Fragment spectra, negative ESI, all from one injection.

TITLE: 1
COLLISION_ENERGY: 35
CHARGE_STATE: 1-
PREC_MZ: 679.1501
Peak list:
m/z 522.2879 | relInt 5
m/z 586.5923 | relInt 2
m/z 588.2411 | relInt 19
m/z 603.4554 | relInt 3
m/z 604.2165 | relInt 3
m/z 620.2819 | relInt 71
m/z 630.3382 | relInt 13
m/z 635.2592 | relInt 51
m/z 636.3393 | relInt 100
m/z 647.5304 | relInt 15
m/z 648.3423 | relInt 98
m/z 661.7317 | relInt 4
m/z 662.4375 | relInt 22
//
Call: Composition C30H31O18-; not identified further. This scan alone may not settle the call. Much of the strong signal is not assigned to this ion. Eluted at 49.0 min.

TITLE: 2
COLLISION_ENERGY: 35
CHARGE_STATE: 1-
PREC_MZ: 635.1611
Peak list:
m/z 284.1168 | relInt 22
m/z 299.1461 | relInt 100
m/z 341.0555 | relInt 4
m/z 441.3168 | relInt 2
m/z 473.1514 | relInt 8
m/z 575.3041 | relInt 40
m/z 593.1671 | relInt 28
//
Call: Composition C29H31O16-; not identified further. This scan alone may not settle the call. Eluted at 49.0 min.

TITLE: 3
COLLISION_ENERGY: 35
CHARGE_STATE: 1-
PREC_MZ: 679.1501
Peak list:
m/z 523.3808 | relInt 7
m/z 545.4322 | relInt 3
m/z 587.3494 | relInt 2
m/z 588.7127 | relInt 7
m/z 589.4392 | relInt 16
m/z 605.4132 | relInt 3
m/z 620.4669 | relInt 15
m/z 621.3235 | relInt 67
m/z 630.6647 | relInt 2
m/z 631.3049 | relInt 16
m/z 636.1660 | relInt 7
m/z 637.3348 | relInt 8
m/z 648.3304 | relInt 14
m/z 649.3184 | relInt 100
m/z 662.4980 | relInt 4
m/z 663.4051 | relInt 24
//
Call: Composition C30H31O18-; not identified further. This scan alone may not settle the call. Much of the strong signal is not assigned to this ion. Eluted at 49.1 min.

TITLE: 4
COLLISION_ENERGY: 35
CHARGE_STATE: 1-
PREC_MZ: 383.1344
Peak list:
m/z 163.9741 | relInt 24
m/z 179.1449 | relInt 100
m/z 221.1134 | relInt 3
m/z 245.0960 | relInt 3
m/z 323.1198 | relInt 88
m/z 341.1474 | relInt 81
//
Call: Ion formula probably C18H23O9-. This scan alone may not settle the call. Much of the strong signal is not assigned to this ion. Eluted at 49.2 min.

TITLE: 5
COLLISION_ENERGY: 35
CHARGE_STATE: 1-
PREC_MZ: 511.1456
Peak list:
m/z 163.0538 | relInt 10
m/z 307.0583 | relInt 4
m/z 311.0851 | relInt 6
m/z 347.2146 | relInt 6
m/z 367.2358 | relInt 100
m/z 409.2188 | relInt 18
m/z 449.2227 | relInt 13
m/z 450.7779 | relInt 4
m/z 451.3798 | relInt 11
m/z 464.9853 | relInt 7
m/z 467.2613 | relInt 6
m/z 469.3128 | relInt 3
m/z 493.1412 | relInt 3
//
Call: Ion formula probably C23H27O13-. This scan alone may not settle the call. Much of the strong signal is not assigned to this ion. Eluted at 49.2 min.

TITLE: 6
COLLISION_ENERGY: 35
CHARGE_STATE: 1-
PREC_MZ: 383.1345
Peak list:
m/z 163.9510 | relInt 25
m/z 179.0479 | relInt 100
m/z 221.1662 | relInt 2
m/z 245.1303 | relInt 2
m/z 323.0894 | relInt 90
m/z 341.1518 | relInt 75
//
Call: Ion formula probably C18H23O9-. This scan alone may not settle the call. Much of the strong signal is not assigned to this ion. Eluted at 49.3 min.

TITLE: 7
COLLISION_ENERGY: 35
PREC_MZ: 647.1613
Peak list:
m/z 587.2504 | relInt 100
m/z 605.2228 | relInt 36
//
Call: Composition C30H31O16-; not identified further. This scan alone may not settle the call. Much of the strong signal is not assigned to this ion. Eluted at 49.3 min.

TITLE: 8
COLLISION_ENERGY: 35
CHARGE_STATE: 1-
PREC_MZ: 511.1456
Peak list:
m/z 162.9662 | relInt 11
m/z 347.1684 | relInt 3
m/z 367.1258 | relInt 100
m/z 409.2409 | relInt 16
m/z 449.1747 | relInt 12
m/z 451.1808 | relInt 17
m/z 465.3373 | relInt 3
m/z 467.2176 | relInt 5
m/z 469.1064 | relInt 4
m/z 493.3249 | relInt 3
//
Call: Ion formula probably C23H27O13-. This scan alone may not settle the call. Eluted at 49.3 min.

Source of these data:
Listed for the study as a whole: Petroselinum crispum, blank sample
MS platform: LTQ-FT (Thermo Fisher Scientific)
Sample: organism: Petroselinum crispum; tissue: shoot; treatment: cultivation shelf grown, 15N labeled; cultivar: Paramount
Dataset: LC-MS analysis of parsley
